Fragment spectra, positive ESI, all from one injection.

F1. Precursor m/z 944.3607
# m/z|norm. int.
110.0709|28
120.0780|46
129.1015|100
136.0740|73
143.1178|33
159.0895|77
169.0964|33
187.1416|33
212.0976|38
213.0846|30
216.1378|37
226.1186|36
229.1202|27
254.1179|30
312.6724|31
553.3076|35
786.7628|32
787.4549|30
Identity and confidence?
Small ions: 143.1178 C7H15N2O+. No confident formula. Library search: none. Retention time: 6.5 min.

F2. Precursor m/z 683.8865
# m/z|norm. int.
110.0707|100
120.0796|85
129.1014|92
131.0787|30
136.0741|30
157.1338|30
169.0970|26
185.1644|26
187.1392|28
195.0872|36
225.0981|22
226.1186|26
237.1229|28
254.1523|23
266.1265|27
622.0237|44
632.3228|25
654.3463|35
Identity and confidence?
Small ions: 120.0796 C8H10N+. Often a marker: 120.0796 (phenylalanine immonium); isomers are possible. No confident formula. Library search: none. Retention time: 6.5 min.

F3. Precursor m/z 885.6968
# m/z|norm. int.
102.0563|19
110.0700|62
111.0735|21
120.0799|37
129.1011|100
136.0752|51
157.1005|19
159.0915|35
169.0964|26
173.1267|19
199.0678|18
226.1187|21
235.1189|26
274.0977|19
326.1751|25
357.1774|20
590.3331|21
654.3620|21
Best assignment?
Small ions: 157.1005 C12H13+, 136.0752 C8H10NO+, 120.0799 C8H10N+, 110.0700 C5H8N3+. Often a marker: 136.0752 (tyrosine immonium), 120.0799 (phenylalanine immonium), 110.0700 (histidine immonium); isomers are possible. No confident formula. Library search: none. Retention time: 6.5 min.

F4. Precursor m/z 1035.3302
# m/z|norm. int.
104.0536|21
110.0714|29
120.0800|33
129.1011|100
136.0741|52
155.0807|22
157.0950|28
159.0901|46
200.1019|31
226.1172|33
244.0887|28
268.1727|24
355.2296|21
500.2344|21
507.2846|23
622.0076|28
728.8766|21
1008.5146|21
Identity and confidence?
Small ions: 159.0901 C10H11N2+, 120.0800 C8H10N+. Often a marker: 159.0901 (tryptophan immonium), 120.0800 (phenylalanine immonium); isomers are possible. No confident formula. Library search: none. Retention time: 6.5 min.

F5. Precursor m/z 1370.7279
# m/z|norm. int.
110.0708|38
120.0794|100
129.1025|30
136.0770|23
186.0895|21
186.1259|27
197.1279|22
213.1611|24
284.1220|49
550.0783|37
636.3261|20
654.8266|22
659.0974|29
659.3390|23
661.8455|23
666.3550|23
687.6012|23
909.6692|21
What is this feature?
Small ions: 129.1025 C6H13N2O+, 120.0794 C8H10N+. Often a marker: 120.0794 (phenylalanine immonium); isomers are possible. No confident formula. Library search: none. Retention time: 6.6 min.

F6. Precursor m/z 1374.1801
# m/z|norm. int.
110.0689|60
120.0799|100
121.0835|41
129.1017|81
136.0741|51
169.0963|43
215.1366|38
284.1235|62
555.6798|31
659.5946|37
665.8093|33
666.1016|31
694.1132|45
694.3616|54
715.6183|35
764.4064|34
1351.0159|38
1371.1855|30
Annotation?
Small ions: 129.1017 C6H13N2O+, 120.0799 C8H10N+. Often a marker: 120.0799 (phenylalanine immonium); isomers are possible. No confident formula. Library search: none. Retention time: 6.6 min.

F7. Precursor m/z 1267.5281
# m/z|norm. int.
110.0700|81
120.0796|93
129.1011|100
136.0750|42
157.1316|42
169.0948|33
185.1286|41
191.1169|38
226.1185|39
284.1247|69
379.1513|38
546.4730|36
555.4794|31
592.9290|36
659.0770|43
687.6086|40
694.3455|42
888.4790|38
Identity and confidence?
Small ions: 120.0796 C8H10N+, 110.0700 C5H8N3+. Often a marker: 120.0796 (phenylalanine immonium), 110.0700 (histidine immonium); isomers are possible. No confident formula. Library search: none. Retention time: 6.6 min.

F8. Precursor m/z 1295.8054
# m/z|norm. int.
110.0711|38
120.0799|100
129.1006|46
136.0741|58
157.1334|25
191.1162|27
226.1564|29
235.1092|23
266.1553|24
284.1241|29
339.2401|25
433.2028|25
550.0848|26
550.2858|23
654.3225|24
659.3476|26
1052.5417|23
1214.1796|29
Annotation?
Small ions: 157.1334 C8H17N2O+, 120.0799 C8H10N+. Often a marker: 120.0799 (phenylalanine immonium); isomers are possible. No confident formula. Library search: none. Retention time: 6.5 min.

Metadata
Organism: Mus musculus
Acquired on: maXis
Preparation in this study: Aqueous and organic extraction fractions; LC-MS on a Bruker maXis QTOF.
Sample metadata: extract: aqueous
Title: Mouse dataset
Keywords: Mouse
